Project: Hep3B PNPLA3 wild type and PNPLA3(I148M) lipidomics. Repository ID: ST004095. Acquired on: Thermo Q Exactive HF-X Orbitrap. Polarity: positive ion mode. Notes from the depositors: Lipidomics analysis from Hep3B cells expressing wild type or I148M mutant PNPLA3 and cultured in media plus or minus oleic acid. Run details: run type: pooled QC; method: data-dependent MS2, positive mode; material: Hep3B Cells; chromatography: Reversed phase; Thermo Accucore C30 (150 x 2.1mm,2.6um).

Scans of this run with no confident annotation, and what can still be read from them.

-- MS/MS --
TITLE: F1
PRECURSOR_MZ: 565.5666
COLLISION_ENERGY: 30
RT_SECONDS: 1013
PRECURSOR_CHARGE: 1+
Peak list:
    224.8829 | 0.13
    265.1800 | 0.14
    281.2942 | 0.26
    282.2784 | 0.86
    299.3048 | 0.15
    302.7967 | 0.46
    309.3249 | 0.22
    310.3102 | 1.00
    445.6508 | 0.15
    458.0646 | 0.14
Tentative composition C36H73N2O2+. A better scan would help confirm this.

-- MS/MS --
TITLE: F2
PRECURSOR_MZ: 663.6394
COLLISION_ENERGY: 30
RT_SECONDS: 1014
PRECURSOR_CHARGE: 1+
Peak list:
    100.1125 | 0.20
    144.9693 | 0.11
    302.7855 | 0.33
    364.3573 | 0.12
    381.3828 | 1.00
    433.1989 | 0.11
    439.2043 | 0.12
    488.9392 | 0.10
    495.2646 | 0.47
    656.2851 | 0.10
Tentative composition C42H83N2O3+. This ion alone may not settle the call. The spectrum may be mixed.

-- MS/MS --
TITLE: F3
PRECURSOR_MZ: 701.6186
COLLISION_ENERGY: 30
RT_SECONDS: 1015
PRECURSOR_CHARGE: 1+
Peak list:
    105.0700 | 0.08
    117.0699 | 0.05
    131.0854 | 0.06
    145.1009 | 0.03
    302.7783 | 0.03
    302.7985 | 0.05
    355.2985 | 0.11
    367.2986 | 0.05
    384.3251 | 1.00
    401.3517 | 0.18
Tentative composition C44H81N2O4+. Likely class: Fatty Acyls.
Possible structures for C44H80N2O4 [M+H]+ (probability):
  CCCCCCC(O)CCCCCCCCCCC(=O)NCc1cccc(CNC(=O)CCCCCCCCCCC(O)CCCCCC)c1: 50%
  none of these: 50%

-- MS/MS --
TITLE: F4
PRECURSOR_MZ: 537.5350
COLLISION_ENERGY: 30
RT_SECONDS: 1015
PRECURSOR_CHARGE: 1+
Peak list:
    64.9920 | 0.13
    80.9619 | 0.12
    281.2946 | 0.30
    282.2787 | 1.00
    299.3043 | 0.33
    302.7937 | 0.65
Ion C34H69N2O2+, likely [M+H]+ of C34H68N2O2; structure open.

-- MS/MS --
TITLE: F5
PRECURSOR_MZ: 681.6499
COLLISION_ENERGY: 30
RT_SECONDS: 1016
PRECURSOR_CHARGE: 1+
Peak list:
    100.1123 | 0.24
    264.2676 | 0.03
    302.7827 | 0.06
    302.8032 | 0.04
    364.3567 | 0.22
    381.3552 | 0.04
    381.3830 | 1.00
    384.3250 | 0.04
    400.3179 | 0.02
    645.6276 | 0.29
Ion formula C42H85N2O4+; adduct and structure open.

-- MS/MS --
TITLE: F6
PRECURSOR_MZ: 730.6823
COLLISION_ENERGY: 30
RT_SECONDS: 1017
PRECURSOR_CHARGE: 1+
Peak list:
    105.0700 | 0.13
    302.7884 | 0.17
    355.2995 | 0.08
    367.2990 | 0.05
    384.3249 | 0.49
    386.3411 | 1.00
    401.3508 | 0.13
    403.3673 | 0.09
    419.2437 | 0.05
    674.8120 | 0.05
Candidate ion formulas, none certain: C44H93NO4P+, score 0.41. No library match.

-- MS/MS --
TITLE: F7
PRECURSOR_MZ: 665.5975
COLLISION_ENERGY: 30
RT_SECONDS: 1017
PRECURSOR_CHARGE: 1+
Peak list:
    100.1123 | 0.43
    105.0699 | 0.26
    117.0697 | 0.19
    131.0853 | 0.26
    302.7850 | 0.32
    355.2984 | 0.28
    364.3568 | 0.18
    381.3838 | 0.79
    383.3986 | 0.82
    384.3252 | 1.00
No confident formula. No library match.

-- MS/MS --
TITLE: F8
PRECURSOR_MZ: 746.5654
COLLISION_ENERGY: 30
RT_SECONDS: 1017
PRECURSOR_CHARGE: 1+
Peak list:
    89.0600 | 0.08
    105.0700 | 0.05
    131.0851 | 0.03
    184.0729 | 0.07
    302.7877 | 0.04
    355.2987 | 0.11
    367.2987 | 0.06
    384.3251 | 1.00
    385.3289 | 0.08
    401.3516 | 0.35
No confident formula. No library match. The spectrum may be mixed.

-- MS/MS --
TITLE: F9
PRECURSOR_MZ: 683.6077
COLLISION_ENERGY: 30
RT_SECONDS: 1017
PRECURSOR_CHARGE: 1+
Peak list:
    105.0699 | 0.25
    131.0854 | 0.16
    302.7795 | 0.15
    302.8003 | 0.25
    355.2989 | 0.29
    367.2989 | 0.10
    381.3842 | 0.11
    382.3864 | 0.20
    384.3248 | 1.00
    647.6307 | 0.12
No confident formula. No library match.

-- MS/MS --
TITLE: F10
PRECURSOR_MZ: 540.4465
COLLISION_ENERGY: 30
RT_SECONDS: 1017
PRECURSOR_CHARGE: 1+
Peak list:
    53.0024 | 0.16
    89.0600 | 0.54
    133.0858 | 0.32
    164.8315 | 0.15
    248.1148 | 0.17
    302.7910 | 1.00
Tentative composition C28H62NO8+.

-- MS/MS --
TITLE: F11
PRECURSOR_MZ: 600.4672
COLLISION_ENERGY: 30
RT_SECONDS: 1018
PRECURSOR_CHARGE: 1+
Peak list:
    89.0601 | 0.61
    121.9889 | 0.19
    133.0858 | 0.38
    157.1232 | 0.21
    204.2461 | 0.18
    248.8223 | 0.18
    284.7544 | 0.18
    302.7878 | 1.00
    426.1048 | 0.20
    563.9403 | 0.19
Ion formula C30H66NO10+; adduct and structure open. Some main peaks are unassigned, so the spectrum may be mixed.

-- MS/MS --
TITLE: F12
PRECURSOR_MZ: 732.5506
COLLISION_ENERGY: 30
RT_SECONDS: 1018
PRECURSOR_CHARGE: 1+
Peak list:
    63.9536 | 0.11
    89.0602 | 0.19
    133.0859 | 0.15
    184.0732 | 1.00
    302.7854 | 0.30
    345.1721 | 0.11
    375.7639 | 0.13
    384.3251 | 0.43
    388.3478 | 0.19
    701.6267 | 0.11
No confident formula. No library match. The spectrum may be mixed.

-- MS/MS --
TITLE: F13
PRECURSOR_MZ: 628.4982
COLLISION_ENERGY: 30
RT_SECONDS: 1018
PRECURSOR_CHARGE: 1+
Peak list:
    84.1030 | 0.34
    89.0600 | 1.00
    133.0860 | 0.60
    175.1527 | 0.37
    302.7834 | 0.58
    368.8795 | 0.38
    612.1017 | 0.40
Tentative composition C32H70NO10+. Some main peaks are unassigned, so the spectrum may be mixed.

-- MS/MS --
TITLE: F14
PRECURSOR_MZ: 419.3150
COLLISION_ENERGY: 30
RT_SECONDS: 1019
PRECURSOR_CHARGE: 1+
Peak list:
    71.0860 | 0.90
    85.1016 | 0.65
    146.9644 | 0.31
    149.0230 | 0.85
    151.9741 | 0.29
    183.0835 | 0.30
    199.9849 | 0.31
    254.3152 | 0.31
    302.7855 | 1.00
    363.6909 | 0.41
Peaks explained: 149.0230 C8H5O3+, 85.1016 C6H13+, 71.0860 C5H11+. Ion C26H43O4+, likely [M+H]+ of C26H42O4; structure open. Some main peaks are unassigned, so the spectrum may be mixed.

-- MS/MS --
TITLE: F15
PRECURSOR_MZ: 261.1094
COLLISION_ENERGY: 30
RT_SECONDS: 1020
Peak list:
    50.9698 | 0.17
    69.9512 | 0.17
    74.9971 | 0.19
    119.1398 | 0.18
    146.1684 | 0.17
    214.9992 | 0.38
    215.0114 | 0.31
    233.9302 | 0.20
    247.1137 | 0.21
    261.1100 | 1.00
Ion formula C13H18NaO4+; adduct and structure open. This ion alone may not settle the call. Some main peaks are unassigned, so the spectrum may be mixed.

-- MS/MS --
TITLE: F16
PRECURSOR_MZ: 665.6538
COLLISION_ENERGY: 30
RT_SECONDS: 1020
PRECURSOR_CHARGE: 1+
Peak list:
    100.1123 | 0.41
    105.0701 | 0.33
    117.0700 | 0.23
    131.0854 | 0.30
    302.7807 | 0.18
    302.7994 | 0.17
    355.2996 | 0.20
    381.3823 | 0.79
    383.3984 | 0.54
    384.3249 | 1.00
Tentative composition C42H85N2O3+. A better scan would help confirm this. The spectrum may be mixed.

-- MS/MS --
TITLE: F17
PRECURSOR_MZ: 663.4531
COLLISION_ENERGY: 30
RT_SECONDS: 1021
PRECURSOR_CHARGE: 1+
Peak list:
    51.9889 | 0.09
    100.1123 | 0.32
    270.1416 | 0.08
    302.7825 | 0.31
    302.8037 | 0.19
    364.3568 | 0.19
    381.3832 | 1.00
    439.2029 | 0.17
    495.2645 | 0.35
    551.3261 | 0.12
No confident formula. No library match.

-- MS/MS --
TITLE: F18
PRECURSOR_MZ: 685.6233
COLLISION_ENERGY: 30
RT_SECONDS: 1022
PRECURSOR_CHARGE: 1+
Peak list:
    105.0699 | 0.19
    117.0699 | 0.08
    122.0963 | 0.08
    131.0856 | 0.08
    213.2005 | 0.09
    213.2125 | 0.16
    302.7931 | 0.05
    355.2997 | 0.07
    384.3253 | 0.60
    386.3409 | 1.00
Tentative composition C44H81N2O3+.

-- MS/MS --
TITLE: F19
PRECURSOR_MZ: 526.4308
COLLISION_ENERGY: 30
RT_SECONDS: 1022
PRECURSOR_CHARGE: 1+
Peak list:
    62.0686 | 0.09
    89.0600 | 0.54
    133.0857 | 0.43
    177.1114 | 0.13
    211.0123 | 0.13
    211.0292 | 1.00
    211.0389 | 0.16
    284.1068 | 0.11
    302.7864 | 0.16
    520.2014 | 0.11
Ion C27H60NO8+, likely [M+NH4]+ of C27H56O8; structure open.

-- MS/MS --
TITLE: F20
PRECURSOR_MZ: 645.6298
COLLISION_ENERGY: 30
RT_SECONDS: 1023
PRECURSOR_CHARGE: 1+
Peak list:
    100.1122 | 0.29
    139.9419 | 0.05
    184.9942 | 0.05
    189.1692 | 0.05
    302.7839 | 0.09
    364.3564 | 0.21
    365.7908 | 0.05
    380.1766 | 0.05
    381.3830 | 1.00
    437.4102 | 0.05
Ion formula C42H81N2O2+; adduct and structure open. The spectrum may be mixed.

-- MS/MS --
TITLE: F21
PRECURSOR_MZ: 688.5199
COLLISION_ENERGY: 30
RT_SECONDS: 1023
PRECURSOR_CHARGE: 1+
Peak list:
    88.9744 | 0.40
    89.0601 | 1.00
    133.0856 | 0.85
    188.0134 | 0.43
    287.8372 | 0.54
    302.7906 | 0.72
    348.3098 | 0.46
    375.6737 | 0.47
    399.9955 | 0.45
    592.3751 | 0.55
Tentative composition C34H74NO12+. Some main peaks are unassigned, so the spectrum may be mixed.

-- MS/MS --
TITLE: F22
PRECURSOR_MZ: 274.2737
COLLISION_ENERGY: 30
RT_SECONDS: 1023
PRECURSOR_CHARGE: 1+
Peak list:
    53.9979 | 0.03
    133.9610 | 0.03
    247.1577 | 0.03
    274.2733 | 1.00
Tentative composition C16H36NO2+. A better scan would help confirm this.

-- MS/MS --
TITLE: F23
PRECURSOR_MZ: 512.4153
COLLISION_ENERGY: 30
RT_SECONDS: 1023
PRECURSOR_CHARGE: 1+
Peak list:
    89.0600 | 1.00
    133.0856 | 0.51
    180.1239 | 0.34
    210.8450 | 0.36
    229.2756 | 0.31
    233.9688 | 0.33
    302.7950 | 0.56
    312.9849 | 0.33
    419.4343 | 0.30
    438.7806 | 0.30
Tentative composition C26H58NO8+. Some main peaks are unassigned, so the spectrum may be mixed.

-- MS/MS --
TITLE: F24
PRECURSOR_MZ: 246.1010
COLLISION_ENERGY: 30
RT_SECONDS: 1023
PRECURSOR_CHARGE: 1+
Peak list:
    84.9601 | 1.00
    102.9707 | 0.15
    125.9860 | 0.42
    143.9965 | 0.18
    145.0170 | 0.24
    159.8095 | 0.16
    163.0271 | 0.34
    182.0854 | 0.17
Likely calcium adduct ion: CaC9H20NO4+.

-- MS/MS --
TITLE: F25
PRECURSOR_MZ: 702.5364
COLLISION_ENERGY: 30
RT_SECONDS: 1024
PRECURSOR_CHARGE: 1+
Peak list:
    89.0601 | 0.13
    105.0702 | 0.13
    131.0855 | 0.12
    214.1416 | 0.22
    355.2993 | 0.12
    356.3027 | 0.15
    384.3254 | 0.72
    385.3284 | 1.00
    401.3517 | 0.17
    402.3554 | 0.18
No confident formula. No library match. The spectrum may be mixed.

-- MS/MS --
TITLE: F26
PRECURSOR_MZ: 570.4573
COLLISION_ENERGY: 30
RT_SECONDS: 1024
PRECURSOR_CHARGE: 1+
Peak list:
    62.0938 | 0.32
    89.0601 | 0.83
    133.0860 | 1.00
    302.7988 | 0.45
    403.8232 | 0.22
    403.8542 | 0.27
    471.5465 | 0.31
No confident formula. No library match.

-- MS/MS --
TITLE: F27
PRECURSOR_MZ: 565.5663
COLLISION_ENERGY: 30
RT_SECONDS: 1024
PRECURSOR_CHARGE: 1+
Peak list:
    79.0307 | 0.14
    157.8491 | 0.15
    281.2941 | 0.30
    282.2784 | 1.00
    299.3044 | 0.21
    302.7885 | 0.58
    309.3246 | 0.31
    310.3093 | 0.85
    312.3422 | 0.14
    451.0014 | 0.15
Tentative composition C36H73N2O2+. The call may need more than this one scan.

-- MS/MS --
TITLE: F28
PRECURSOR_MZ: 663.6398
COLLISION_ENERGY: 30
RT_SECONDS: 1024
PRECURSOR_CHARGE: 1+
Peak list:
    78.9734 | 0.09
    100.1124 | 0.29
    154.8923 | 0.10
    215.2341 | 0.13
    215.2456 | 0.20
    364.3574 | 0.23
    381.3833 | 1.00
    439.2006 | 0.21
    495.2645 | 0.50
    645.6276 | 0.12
Tentative composition C42H83N2O3+. This ion alone may not settle the call. The spectrum may be mixed.

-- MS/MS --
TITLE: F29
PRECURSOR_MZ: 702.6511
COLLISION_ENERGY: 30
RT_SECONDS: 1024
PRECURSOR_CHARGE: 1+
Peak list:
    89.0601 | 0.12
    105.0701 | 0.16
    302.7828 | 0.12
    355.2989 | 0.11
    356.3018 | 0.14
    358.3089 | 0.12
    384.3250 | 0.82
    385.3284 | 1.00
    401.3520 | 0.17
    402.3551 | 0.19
No confident formula. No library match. The spectrum may be mixed.

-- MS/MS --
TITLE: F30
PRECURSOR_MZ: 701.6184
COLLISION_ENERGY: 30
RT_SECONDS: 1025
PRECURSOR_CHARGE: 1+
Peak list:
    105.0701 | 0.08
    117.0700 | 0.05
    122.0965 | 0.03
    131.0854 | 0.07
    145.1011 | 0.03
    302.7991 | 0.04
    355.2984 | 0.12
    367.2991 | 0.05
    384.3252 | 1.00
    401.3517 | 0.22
Tentative composition C44H81N2O4+. Likely class: Fatty Acyls.
Possible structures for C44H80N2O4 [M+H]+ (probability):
  CCCCCCC(O)CCCCCCCCCCC(=O)NCc1cccc(CNC(=O)CCCCCCCCCCC(O)CCCCCC)c1: 50%
  none of these: 50%

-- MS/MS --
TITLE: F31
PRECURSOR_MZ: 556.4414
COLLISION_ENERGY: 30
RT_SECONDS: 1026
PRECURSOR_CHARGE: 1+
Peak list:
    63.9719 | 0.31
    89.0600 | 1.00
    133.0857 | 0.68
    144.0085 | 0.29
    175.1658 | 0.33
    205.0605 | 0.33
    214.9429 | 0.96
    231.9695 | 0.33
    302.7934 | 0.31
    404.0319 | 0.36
Ion C28H62NO9+, likely [M+NH4]+ of C28H58O9; structure open. Some main peaks are unassigned, so the spectrum may be mixed.

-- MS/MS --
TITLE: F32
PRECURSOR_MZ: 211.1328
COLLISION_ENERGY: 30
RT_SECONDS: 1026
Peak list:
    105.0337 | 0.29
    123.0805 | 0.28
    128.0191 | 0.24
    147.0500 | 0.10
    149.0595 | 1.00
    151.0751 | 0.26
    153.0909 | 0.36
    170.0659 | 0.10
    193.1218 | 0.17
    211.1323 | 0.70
Neutral losses: H2O to 193.1218. Ion C12H19O3+, likely [M+H]+ of C12H18O3; structure open.

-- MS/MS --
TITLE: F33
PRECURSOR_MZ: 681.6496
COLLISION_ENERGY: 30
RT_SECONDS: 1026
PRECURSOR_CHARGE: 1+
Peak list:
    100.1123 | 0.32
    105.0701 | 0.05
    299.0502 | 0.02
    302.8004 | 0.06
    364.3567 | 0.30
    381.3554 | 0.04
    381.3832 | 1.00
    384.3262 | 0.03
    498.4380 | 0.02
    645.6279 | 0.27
Ion formula C42H85N2O4+; adduct and structure open.

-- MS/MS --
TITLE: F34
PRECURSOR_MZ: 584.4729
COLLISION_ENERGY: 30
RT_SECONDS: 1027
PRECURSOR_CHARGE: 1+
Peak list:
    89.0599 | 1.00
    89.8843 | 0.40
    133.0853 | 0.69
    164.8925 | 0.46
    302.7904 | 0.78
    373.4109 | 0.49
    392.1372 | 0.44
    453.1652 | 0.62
Tentative composition C30H66NO9+. A better scan would help confirm this. Some main peaks are unassigned, so the spectrum may be mixed.
